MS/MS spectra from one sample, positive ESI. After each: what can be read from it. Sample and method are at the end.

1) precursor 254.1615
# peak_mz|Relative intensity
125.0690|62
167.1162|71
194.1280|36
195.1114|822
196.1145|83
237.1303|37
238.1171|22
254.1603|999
[M+H]+ of C11H19N5O2; a weak lead is Verpacamide A, NC(N)=NCCCC1NC(=O)C2CCCN2C1=O or something close to it. RT = 69 s.
Ranked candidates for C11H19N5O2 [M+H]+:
Verpacamide A, NC(N)=NCCCC1NC(=O)C2CCCN2C1=O (59%)
none of these (41%)
Annotated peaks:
194.1280 C10H16N3O+ (loss of CH4N2O)
254.1603 precursor

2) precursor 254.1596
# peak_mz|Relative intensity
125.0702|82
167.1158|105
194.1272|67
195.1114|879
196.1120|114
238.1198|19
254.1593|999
[M+H]+ of C11H19N5O2; a weak lead is Verpacamide A, NC(N)=NCCCC1NC(=O)C2CCCN2C1=O or something close to it. RT = 70 s.
Ranked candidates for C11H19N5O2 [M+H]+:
Verpacamide A, NC(N)=NCCCC1NC(=O)C2CCCN2C1=O (59%)
none of these (41%)
Annotated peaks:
125.0702 C6H9N2O+
167.1158 C7H13N5+•
194.1272 C10H16N3O+ (loss of CH4N2O)
195.1114 C10H15N2O2+ (loss of CH5N3)
254.1593 precursor

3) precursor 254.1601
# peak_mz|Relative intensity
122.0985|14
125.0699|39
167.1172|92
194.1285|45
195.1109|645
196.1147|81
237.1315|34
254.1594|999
[M+H]+ of C11H19N5O2; a weak lead is Verpacamide A, NC(N)=NCCCC1NC(=O)C2CCCN2C1=O or something close to it. RT = 73 s.
Ranked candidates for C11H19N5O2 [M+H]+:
Verpacamide A, NC(N)=NCCCC1NC(=O)C2CCCN2C1=O (59%)
none of these (41%)
Annotated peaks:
125.0699 C6H9N2O+
167.1172 C9H15N2O+ (loss of C2H5N3O)
194.1285 C10H16N3O+ (loss of CH4N2O)
195.1109 C8H13N5O+•
254.1594 precursor

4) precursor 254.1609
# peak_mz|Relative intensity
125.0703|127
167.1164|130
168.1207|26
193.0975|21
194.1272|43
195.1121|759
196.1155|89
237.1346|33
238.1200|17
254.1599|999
[M+H]+ of C11H19N5O2; a weak lead is Verpacamide A, NC(N)=NCCCC1NC(=O)C2CCCN2C1=O or something close to it. RT = 76 s.
Ranked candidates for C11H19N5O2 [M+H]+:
Verpacamide A, NC(N)=NCCCC1NC(=O)C2CCCN2C1=O (58%)
none of these (42%)
Annotated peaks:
125.0703 C6H9N2O+
167.1164 C7H13N5+•
194.1272 C10H16N3O+ (loss of CH4N2O)
195.1121 C10H15N2O2+ (loss of CH5N3)
237.1346 C11H17N4O2+ (loss of NH3)
254.1599 precursor

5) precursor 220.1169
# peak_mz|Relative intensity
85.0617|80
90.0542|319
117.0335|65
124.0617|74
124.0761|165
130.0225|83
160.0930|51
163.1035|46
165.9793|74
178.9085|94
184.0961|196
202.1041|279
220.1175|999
Composition C9H18NO5+; not identified further. This scan alone may not settle the call. RT = 100 s

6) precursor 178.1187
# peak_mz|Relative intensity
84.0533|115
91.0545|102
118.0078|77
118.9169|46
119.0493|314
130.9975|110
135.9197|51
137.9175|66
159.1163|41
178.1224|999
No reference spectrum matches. No formula scored well. RT = 112 s

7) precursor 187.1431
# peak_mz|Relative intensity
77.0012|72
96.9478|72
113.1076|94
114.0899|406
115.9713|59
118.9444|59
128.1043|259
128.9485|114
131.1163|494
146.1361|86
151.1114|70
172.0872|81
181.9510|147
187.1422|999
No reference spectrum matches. No formula scored well. Low-mass fragments fit 113.1076 C6H13N2+. RT = 118 s

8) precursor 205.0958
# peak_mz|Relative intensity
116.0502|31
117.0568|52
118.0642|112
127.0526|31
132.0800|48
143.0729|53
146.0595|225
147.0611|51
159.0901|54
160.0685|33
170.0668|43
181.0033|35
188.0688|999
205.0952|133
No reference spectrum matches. Formula candidates: C9H12F3N2+, score 0.15; C9H14N2NaO2+, score 0.14. Mass differences fit NH3 to 188.0688. Low-mass fragments fit 118.0642 C8H8N+. RT = 121 s

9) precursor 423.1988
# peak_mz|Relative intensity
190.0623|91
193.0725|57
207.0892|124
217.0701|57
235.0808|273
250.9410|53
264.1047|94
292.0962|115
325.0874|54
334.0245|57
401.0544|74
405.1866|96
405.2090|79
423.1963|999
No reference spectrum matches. No formula scored well. Mass differences fit H2O to 405.1866. RT = 130 s

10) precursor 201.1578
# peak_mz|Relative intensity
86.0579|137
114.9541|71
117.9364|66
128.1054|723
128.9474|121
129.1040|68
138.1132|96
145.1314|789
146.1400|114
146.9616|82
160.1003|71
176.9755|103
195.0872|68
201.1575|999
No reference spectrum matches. No formula scored well. Low-mass fragments fit 146.1400 C5H16N5+. RT = 135 s

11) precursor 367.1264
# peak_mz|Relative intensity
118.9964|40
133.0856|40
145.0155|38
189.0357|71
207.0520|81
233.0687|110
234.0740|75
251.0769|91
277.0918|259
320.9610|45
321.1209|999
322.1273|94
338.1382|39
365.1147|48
Tentative composition C20H19N2O5+. This scan alone may not settle the call. RT = 141 s.
Annotated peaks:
118.9964 C3H3O5+
233.0687 C12H11NO4+•
321.1209 C19H17N2O3+ (loss of CH2O2)

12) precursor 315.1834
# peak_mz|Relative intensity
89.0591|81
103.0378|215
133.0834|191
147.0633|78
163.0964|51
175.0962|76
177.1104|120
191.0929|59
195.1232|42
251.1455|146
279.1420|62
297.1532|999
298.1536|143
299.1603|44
Likely magnesium adduct ion: MgC15H31O3S+. RT = 143 s

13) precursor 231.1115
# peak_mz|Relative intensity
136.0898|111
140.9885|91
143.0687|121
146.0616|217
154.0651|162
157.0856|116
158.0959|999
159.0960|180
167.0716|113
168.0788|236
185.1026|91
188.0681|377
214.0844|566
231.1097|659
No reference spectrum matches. No formula scored well. Mass differences fit NH3 to 214.0844. Low-mass fragments fit 158.0959 C11H12N+. RT = 146 s

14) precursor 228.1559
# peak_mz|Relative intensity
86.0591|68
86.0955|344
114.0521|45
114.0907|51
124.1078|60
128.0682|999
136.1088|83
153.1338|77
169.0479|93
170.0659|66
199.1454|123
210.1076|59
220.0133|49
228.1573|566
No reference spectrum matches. No formula scored well. Low-mass fragments fit 86.0955 C5H12N+. RT = 146 s

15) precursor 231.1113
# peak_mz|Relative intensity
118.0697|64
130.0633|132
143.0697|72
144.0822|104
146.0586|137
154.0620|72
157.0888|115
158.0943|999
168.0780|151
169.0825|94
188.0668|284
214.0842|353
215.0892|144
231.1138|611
Tentative composition C13H15N2O2+. This scan alone may not settle the call. Much of the strong signal is not assigned to this ion. RT = 147 s

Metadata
Organism: Homo sapiens
Mass spectrometer: maXis
Study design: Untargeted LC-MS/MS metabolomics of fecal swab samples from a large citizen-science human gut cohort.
Material: feces
Extract: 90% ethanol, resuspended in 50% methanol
Clinical group: unhealthy (not otherwise specified)
Study: AmericanGut3K dataset
